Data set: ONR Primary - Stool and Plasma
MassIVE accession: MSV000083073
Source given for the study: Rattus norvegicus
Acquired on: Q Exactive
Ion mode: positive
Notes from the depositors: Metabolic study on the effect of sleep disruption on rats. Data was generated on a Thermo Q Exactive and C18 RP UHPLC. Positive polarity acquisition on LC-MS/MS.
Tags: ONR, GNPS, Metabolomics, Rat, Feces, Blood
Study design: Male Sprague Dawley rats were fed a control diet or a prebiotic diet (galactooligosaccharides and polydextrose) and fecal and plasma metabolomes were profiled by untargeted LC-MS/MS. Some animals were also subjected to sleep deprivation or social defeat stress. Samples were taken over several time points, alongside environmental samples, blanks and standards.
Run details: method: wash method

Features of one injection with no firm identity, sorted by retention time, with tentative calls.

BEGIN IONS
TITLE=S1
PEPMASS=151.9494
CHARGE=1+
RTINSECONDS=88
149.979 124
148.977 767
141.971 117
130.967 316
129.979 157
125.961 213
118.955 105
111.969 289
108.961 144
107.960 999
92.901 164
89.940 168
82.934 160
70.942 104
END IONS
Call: Likely inorganic or metal-containing ion.

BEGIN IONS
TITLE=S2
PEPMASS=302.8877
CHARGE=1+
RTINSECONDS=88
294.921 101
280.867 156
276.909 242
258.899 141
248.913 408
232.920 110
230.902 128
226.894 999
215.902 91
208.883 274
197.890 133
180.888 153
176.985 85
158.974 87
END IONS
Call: Likely inorganic or metal-containing ion.

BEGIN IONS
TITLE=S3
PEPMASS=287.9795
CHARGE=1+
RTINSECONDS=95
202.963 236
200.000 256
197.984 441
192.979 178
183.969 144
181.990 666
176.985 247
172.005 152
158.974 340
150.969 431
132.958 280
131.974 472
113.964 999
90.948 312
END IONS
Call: Likely inorganic or metal-containing ion.

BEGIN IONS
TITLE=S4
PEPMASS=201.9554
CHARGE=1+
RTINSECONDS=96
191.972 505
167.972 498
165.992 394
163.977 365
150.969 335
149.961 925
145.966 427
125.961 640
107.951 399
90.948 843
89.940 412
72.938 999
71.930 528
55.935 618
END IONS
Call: Likely inorganic or metal-containing ion.

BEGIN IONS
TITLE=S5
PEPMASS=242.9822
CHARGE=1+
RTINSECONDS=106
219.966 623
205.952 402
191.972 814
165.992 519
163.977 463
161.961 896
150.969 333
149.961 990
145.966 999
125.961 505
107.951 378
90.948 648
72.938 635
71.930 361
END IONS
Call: Likely inorganic or metal-containing ion.

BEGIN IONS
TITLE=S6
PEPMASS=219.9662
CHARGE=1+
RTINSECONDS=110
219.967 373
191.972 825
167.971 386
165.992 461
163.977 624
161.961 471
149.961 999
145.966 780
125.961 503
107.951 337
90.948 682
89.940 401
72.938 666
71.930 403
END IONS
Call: Likely inorganic or metal-containing ion.

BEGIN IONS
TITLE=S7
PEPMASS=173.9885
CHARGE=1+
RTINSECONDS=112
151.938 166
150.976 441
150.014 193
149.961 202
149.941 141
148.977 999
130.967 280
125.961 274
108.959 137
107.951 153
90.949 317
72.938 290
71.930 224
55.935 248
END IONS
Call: Likely inorganic or metal-containing ion.

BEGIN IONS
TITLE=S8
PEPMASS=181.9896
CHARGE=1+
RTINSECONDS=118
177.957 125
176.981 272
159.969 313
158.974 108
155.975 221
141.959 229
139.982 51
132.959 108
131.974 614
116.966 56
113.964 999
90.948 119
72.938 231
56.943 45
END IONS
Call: Likely inorganic or metal-containing ion.
